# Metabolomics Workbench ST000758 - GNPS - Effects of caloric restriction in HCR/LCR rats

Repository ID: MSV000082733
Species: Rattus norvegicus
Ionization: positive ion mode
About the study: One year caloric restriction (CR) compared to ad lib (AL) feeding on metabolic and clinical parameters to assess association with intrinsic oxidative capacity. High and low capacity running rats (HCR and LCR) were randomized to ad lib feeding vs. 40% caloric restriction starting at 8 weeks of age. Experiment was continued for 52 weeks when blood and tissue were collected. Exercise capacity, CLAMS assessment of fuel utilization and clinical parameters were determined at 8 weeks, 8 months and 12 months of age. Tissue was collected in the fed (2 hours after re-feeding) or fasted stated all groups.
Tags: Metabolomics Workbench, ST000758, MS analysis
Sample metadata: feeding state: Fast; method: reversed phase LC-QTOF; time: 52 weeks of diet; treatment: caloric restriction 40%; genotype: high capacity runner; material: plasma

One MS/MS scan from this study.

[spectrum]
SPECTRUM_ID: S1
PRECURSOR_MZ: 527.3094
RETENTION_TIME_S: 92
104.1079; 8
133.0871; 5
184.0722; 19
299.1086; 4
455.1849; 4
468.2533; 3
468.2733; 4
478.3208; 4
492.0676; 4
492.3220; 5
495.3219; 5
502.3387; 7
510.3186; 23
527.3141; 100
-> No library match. Formula: undetermined. By mass alone: 133.0871 C6H13O3+, 104.1079 C5H14NO+.
